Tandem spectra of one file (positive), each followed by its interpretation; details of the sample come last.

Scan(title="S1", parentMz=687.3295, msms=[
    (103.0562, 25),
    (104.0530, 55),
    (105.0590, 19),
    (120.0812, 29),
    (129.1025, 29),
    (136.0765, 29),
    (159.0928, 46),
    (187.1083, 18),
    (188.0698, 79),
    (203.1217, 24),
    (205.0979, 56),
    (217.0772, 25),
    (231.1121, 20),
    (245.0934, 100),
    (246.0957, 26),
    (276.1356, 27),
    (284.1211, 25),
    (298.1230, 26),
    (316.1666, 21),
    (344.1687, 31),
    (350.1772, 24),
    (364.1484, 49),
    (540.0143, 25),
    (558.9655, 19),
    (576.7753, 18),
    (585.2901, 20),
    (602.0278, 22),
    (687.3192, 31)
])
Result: By mass alone: 136.0765 C8H10NO+, 120.0812 C8H10N+. Possible markers: 136.0765 (tyrosine immonium), 120.0812 (phenylalanine immonium). No formula scored well. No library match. tR 384 s.

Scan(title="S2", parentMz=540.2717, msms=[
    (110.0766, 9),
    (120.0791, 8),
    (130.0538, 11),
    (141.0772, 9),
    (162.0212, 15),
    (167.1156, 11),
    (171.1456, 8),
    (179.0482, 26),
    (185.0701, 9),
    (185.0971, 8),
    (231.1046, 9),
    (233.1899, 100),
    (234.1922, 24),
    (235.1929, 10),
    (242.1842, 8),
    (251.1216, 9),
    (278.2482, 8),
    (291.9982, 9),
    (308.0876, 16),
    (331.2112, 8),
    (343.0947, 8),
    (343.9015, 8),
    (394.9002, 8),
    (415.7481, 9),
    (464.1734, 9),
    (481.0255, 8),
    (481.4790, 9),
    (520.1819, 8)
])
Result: Tentative composition C26H42N3O7S+. Class: Carboxylic acids and derivatives. A better scan would help confirm this. tR 385 s.

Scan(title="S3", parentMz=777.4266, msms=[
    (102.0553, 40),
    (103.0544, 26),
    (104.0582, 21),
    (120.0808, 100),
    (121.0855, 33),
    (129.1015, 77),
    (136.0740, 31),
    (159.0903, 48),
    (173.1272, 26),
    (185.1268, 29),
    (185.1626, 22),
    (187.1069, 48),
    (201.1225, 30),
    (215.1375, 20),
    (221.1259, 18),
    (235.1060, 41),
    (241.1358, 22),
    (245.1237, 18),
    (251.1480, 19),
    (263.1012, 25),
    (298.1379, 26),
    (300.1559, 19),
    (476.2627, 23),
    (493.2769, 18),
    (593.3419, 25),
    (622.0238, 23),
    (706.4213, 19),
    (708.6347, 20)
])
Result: By mass alone: 120.0808 C8H10N+, 103.0544 C8H7+, 102.0553 C4H8NO2+. Possible markers: 120.0808 (phenylalanine immonium). No formula scored well. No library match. tR 386 s.

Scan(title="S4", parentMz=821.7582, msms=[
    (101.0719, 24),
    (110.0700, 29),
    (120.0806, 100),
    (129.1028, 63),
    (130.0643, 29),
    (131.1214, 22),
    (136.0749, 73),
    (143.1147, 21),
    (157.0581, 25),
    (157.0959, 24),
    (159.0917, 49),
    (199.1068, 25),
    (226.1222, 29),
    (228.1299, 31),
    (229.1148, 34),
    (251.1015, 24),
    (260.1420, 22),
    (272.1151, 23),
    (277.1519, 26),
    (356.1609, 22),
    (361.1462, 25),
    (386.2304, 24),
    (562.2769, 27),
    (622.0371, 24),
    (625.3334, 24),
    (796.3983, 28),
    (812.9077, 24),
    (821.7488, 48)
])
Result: By mass alone: 129.1028 C6H13N2O+, 120.0806 C8H10N+, 101.0719 C4H9N2O+. Possible markers: 120.0806 (phenylalanine immonium). No formula scored well. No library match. tR 387 s.

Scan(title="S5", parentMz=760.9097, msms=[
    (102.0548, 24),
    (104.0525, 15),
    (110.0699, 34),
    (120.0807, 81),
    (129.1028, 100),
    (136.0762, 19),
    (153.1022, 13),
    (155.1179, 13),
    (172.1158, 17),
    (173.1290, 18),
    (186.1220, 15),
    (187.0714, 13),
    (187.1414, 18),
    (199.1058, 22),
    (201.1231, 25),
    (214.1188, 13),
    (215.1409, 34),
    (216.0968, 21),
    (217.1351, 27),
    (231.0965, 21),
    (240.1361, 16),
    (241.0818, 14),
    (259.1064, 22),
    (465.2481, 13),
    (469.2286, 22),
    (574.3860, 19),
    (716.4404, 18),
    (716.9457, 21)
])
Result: By mass alone: 129.1028 C6H13N2O+, 120.0807 C8H10N+, 102.0548 C4H8NO2+. Possible markers: 120.0807 (phenylalanine immonium). No formula scored well. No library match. tR 398 s.

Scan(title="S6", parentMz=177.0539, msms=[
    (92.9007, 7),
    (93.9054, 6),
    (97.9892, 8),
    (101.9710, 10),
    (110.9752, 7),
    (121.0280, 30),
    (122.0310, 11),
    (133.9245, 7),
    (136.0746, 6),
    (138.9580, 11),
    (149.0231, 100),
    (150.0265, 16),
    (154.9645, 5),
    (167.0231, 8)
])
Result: Precursor loses C2H4 to 149.0231. The ion is C10H9O3+. A better scan would help confirm this. tR 406 s.
Structure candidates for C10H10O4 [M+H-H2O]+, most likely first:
  Monoethyl phthalate, CCOC(=O)c1ccccc1C(=O)O (0.32)
  other (0.68)

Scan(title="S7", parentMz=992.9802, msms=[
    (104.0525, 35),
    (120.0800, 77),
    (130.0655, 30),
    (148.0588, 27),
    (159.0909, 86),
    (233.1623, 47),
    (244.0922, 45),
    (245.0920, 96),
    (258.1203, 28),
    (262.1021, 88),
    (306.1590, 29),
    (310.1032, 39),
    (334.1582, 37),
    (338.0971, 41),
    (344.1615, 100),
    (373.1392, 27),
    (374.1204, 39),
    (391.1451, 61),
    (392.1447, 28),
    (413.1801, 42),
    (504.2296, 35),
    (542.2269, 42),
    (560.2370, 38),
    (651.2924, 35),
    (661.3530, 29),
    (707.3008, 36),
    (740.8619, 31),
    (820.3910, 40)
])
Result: By mass alone: 159.0909 C10H11N2+, 130.0655 C9H8N+. Possible markers: 159.0909 (tryptophan immonium), 130.0655 (indole methylene). No formula scored well. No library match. tR 415 s.

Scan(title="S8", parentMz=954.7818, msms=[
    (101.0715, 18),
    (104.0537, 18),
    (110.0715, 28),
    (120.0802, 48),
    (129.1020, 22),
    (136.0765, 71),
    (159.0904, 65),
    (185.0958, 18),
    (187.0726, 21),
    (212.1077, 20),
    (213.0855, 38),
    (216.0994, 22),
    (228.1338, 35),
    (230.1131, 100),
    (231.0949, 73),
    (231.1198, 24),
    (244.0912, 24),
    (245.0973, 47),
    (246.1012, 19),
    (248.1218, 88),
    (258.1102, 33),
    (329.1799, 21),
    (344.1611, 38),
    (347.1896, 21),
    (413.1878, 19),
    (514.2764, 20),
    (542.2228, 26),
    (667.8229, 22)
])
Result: By mass alone: 136.0765 C8H10NO+, 120.0802 C8H10N+, 101.0715 C4H9N2O+. Possible markers: 136.0765 (tyrosine immonium), 120.0802 (phenylalanine immonium). No formula scored well. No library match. tR 417 s.

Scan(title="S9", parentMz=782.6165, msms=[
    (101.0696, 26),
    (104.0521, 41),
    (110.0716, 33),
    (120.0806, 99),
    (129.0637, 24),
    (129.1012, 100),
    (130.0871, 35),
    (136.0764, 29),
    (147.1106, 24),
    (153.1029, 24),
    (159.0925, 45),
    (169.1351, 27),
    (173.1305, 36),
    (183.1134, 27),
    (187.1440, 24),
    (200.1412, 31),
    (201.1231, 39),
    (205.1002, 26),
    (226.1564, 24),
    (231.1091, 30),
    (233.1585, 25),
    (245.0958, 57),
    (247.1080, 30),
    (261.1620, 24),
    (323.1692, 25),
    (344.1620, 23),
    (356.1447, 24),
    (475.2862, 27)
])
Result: By mass alone: 136.0764 C8H10NO+, 130.0871 C6H12NO2+, 120.0806 C8H10N+. Possible markers: 136.0764 (tyrosine immonium), 120.0806 (phenylalanine immonium). No formula scored well. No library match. tR 419 s.

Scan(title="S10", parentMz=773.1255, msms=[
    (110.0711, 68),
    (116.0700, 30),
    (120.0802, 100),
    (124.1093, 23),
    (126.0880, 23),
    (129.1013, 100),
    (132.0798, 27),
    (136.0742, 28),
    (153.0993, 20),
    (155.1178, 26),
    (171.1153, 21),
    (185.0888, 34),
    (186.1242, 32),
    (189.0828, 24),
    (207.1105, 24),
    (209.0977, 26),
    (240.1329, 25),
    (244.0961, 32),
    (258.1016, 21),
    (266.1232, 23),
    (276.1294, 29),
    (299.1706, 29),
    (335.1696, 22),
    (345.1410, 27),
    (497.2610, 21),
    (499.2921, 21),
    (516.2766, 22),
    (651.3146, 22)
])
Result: By mass alone: 120.0802 C8H10N+, 116.0700 C5H10NO2+. Possible markers: 120.0802 (phenylalanine immonium). No formula scored well. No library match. tR 420 s.

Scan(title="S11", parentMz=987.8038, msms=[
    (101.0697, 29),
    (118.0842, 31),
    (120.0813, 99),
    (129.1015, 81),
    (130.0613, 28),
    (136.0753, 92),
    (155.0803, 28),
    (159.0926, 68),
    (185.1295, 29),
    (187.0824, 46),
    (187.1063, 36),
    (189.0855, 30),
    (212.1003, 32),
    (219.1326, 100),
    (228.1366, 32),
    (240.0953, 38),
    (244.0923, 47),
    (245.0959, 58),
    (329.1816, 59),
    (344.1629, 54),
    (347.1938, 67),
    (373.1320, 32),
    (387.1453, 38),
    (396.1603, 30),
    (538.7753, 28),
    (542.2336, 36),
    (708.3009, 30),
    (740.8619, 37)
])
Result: By mass alone: 120.0813 C8H10N+, 101.0697 C4H9N2O+. Possible markers: 120.0813 (phenylalanine immonium). No formula scored well. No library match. tR 434 s.

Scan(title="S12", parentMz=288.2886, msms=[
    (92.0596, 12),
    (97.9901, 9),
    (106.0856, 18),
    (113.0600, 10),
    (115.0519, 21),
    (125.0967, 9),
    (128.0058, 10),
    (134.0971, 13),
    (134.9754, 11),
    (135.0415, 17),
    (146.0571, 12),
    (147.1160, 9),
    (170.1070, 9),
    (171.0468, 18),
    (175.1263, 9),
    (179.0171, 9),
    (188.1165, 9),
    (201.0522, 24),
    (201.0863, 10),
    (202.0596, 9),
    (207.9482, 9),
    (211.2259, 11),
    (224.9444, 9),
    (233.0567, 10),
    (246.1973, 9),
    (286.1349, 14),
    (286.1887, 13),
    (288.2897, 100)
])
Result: Tentative composition C17H38NO2+. Some main peaks are unassigned, so the spectrum may be mixed. tR 437 s.

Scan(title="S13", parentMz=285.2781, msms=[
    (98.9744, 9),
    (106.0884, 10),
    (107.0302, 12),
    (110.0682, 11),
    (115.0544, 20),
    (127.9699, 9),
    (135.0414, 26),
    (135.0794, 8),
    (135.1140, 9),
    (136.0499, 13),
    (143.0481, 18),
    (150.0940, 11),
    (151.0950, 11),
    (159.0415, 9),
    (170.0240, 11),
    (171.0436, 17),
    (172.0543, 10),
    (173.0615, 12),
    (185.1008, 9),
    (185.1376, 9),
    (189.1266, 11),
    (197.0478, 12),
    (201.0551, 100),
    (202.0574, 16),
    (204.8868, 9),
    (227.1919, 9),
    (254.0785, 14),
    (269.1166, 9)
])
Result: Tentative composition C18H37O2+. Some main peaks are unassigned, so the spectrum may be mixed. tR 440 s.

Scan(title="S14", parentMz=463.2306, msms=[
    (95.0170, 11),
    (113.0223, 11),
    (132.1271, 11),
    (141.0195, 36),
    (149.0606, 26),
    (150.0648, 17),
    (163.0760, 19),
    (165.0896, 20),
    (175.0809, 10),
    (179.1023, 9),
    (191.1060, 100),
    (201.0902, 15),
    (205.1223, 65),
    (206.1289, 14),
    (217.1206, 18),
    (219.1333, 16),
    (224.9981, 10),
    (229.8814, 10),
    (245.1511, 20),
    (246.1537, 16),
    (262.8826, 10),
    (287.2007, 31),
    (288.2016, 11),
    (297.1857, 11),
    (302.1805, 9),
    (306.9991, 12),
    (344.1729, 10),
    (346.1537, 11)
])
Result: Precursor loses C6H8O6 to 287.2007. Tentative composition C25H35O8+. A better scan would help confirm this. tR 445 s.

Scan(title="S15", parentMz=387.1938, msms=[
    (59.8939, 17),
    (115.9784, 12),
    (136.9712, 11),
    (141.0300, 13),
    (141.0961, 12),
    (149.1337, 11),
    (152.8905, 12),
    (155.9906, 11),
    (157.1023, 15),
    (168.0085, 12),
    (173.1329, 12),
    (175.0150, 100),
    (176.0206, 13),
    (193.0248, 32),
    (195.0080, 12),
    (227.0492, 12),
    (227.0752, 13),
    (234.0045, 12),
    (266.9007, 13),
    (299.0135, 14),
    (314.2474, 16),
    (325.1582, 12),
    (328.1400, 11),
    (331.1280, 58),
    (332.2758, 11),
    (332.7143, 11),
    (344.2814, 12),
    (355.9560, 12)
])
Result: Tentative composition C21H27N2O5+. A better scan would help confirm this. tR 465 s.

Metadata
Organism or sample type: Homo sapiens
Acquired on: maXis
Study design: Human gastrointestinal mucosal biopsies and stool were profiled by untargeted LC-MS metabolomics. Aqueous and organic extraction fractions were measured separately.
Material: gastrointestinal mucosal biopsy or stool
Method: aqueous extract, maXis
Title: Human dataset
